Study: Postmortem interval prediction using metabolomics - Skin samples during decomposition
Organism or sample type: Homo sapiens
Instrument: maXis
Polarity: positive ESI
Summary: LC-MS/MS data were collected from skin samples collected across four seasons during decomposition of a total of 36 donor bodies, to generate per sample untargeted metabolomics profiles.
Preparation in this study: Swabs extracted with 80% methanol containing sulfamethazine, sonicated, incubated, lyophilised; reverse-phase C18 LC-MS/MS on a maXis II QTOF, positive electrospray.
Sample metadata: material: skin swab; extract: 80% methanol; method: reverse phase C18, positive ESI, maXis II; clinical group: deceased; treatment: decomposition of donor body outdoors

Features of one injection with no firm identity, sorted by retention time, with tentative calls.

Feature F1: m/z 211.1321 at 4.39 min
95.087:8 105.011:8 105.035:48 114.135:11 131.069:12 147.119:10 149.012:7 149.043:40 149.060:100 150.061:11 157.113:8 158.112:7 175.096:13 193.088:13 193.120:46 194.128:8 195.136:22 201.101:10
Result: By mass alone: 95.087 C7H11+. No confident formula. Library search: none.

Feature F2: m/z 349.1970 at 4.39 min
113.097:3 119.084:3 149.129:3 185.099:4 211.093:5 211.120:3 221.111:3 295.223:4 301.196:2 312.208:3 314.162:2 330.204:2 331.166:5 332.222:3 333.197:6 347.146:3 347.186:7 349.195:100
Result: Best ion formula, uncertain: C18H30NaO5+. This ion alone may not settle the call.

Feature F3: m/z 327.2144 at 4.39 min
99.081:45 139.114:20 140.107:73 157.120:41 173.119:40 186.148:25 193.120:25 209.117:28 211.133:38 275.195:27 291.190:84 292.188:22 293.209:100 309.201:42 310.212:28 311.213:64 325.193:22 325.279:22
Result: Best ion formula, uncertain: C18H31O5+. This scan alone may not settle the call. Much of the strong signal is not assigned to this ion.

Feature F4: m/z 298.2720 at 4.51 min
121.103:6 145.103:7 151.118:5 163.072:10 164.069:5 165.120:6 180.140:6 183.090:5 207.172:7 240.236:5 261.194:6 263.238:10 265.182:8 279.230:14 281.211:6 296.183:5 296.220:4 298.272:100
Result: Best ion formula, uncertain: C18H36NO2+. This scan alone may not settle the call.

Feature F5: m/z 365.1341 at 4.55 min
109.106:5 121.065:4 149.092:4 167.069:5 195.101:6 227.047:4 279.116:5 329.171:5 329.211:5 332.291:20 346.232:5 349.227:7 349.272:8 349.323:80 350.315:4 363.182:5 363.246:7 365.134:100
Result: Best ion formula, uncertain: C20H22NaO5+. This ion alone may not settle the call.

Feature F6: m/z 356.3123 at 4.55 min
184.204:8 224.200:5[C14H26NO+ loss of C7H16O2] 242.209:100[C14H28NO2+ loss of C7H14O] 243.211:14 354.230:6 354.303:6 356.314:77[C21H42NO3+ (precursor)]
Result: Best ion formula, uncertain: C21H42NO3+. This scan alone may not settle the call. Confidence 0.69.

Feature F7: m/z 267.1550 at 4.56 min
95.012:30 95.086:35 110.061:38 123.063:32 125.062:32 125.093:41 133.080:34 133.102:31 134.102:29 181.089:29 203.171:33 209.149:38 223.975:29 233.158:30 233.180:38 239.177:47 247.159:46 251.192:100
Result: By mass alone: 133.102 C10H13+, 95.086 C7H11+. No confident formula. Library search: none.

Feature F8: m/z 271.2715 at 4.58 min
95.069:2 95.083:2 128.125:2 149.063:4 150.095:2 155.099:2 157.085:2 163.108:2 169.136:2 177.090:2 183.175:5[C12H23O+ loss of C4H12N2] 230.134:2 252.189:2 253.130:2 254.196:4 254.248:39[C16H32NO+ loss of NH3] 255.251:8 271.272:100[C16H35N2O+ (precursor)]
Result: Likely formula C16H34N2O ([M+H]+, ion C16H35N2O+). Confidence 0.83.
Chance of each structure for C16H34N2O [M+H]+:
- putrescine-C12:0, CCCCCCCCCCCC(=O)NCCCCN (0.12)
- CCCCCCCCCCCCC(=O)NCCCN (in silico) (0.03)
- none of these (0.85)
